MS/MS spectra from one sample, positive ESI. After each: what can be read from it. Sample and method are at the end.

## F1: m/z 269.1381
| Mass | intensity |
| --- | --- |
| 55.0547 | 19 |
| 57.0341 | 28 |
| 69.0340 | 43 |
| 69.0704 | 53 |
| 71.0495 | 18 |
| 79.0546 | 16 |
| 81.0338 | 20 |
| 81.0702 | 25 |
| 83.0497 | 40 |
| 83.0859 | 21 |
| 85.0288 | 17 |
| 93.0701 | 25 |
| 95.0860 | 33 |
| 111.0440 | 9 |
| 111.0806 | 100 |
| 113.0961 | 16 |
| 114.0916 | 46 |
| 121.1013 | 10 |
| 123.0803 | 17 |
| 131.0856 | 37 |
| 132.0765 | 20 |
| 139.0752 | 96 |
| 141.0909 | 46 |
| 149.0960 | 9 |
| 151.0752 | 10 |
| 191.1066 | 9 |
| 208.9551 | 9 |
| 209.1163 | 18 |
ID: By mass alone: 149.0960 C10H13O+, 141.0909 C8H13O2+, 131.0856 C10H11+, 114.0916 C6H12NO+, 113.0961 C7H13O+, 111.0806 C7H11O+, 111.0440 C6H7O2+, 95.0860 C7H11+, 93.0701 C7H9+, 85.0288 C4H5O2+, 83.0859 C6H11+, 83.0497 C5H7O+, 81.0702 C6H9+, 81.0338 C5H5O+, 79.0546 C6H7+, 71.0495 C4H7O+, 69.0704 C5H9+, 69.0340 C4H5O+, 57.0341 C3H5O+, 55.0547 C4H7+. Retention time: 166 s.

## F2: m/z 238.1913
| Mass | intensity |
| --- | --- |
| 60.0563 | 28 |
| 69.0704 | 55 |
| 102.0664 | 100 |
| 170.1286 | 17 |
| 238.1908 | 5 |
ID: By mass alone: 170.1286 C8H16N3O+, 102.0664 C3H8N3O+, 69.0704 C5H9+. Retention time: 168 s.

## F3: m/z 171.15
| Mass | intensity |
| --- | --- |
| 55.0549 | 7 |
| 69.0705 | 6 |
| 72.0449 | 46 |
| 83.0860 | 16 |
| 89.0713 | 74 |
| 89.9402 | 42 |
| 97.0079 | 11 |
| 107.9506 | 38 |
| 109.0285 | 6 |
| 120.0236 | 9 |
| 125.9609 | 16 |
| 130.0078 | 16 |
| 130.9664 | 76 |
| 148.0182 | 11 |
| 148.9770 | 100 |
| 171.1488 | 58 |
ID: By mass alone: 89.0713 C3H9N2O+, 83.0860 C6H11+, 72.0449 C3H6NO+, 69.0705 C5H9+, 55.0549 C4H7+. Retention time: 168 s.

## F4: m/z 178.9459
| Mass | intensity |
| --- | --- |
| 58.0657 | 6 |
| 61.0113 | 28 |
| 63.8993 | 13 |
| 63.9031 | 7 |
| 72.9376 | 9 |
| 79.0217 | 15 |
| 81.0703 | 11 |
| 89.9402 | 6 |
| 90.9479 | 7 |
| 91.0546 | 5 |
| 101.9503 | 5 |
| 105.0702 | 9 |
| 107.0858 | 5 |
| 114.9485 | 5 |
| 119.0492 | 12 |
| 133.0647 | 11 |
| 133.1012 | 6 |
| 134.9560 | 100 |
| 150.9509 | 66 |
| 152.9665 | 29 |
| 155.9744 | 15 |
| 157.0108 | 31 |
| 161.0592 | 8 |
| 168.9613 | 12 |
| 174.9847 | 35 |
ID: Reads as inorganic or metal-containing ion. Retention time: 168 s.

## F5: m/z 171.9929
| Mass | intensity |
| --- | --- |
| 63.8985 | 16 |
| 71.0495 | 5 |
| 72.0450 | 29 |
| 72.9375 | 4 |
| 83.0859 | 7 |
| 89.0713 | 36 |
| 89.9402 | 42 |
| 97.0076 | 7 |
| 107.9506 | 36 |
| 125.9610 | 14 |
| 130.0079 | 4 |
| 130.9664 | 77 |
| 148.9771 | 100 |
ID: Reads as inorganic or metal-containing ion. Retention time: 170 s.

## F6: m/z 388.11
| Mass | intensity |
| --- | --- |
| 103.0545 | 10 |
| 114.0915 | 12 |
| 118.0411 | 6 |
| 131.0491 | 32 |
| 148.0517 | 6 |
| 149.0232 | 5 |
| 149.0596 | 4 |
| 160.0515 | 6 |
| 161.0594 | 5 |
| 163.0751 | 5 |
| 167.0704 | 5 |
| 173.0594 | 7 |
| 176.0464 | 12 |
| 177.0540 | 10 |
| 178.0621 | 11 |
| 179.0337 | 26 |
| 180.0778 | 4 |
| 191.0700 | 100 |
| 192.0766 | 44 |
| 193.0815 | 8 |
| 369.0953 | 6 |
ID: By mass alone: 114.0915 C6H12NO+, 103.0545 C8H7+. Retention time: 170 s.

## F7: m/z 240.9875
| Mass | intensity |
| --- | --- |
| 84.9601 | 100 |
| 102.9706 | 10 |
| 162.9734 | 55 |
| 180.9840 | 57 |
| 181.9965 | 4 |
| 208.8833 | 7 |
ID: Reads as inorganic or metal-containing ion. Retention time: 171 s.

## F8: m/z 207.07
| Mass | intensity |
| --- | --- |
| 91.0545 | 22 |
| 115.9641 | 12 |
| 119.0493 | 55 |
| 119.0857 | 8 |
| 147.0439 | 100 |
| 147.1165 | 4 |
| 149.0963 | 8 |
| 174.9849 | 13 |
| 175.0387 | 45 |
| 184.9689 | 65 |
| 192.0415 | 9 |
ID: By mass alone: 119.0857 C9H11+, 91.0545 C7H7+. Commonly read as 91.0545 (benzyl or tropylium), though other structures fit. Retention time: 171 s.

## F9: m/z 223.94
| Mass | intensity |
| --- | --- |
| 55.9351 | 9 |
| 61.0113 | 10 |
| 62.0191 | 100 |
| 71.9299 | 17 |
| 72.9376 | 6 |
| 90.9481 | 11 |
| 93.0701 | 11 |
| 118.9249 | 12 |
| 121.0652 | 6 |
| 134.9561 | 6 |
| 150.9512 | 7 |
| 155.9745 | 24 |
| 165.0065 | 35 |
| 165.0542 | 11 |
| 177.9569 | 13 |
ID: No annotation. Retention time: 172 s.

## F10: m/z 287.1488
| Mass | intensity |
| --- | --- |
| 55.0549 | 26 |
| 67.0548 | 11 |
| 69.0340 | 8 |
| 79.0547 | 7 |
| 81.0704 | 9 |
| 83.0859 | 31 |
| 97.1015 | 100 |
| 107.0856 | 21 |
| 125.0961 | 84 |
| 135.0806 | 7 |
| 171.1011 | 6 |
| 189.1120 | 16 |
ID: By mass alone: 135.0806 C9H11O+, 125.0961 C8H13O+, 107.0856 C8H11+, 97.1015 C7H13+, 83.0859 C6H11+, 81.0704 C6H9+, 79.0547 C6H7+, 69.0340 C4H5O+, 67.0548 C5H7+, 55.0549 C4H7+. Retention time: 172 s.

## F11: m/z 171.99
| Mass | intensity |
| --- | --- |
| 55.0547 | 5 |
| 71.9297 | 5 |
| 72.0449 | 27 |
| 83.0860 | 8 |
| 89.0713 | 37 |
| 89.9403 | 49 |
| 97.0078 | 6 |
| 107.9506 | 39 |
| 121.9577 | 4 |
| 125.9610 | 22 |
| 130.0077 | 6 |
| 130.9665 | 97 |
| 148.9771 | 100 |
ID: Reads as inorganic or metal-containing ion. Retention time: 174 s.

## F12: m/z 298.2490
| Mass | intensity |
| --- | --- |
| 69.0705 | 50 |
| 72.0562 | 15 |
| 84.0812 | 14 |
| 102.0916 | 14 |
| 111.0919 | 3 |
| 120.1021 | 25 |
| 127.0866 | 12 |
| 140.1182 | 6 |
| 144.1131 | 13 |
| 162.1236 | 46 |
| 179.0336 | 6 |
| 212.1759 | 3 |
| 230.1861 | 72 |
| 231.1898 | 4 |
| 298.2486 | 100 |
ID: By mass alone: 162.1236 C6H16N3O2+, 144.1131 C6H14N3O+, 140.1182 C7H14N3+, 127.0866 C6H11N2O+, 120.1021 C5H14NO2+, 102.0916 C5H12NO+, 84.0812 C5H10N+, 69.0705 C5H9+. Commonly read as 84.0812 (lysine or pipecolate immonium), though other structures fit. Retention time: 175 s.

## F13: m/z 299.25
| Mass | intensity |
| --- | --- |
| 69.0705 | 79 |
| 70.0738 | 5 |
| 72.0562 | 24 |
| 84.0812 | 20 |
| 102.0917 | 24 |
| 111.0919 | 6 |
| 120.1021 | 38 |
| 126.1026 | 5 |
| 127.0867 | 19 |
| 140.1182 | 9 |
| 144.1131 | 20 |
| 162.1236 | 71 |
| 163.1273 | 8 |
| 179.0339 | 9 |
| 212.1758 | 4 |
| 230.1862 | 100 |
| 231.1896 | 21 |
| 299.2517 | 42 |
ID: By mass alone: 111.0919 C6H11N2+, 84.0812 C5H10N+, 69.0705 C5H9+. Commonly read as 84.0812 (lysine or pipecolate immonium), though other structures fit. Retention time: 175 s.

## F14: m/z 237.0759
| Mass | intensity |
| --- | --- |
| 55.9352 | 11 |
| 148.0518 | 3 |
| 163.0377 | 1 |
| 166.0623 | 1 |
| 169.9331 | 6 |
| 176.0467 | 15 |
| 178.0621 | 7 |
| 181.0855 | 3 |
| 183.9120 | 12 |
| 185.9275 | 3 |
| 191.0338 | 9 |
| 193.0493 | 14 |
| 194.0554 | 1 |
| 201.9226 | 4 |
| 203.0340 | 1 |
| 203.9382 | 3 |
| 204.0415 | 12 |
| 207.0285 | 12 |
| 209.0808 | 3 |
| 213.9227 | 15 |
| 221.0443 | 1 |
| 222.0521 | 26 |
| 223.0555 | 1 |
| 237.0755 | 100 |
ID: No annotation. Retention time: 175 s.

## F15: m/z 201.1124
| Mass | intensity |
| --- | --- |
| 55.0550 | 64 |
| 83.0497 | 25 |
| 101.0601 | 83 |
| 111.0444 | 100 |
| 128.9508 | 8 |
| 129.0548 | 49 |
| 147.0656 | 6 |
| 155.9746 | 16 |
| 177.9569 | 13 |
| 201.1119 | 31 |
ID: Possibly a dimer of the ion at 101.0601. By mass alone: 147.0656 C6H11O4+, 129.0548 C6H9O3+, 111.0444 C6H7O2+, 101.0601 C5H9O2+, 83.0497 C5H7O+, 55.0550 C4H7+. Retention time: 176 s.

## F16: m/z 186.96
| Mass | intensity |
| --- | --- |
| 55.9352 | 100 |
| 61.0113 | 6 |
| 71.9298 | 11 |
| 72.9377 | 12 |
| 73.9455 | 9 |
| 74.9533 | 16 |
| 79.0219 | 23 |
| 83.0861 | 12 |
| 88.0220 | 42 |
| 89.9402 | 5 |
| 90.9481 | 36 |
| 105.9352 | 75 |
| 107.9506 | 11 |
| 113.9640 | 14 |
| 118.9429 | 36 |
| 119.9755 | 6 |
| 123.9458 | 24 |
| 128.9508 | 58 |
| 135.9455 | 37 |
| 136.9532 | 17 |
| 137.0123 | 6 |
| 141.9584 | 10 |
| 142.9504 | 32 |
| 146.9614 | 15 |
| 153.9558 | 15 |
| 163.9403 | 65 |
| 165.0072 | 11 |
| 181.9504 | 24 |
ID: Reads as inorganic or metal-containing ion. Retention time: 176 s.

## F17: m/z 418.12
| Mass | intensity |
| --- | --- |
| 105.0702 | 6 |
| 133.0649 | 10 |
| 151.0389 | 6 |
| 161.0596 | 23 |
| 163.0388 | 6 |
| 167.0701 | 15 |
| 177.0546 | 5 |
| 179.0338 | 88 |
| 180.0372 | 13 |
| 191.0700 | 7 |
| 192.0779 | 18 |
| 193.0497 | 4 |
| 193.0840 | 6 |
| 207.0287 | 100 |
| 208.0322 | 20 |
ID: Ion formula probably C21H21O9+. What was isolated is the M+1 isotope of that ion. Retention time: 177 s.

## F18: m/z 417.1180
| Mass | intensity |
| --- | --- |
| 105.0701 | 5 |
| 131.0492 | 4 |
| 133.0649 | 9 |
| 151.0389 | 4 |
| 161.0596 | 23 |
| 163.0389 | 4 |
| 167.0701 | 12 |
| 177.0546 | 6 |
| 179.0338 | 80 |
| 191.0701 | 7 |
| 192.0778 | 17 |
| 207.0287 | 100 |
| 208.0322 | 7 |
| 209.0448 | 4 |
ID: Not annotated. Retention time: 178 s.

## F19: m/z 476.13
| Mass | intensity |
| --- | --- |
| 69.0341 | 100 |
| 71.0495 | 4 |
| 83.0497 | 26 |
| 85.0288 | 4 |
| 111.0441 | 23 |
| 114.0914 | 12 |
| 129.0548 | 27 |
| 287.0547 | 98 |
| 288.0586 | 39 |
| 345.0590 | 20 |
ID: By mass alone: 129.0548 C6H9O3+, 114.0914 C6H12NO+, 111.0441 C6H7O2+, 83.0497 C5H7O+, 69.0341 C4H5O+. Retention time: 178 s.

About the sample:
Sample origin: Euphorbiaceae
Instrument: Q-Exactive Plus
Preparation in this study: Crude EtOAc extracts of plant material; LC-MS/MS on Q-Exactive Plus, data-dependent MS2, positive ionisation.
Method: Q-Exactive Plus, ddMS2, positive mode
Extract: ethyl acetate
Setting: New Caledonia
Material: plant crude extract
Project: New Caledonian Euphorbiaceae part2
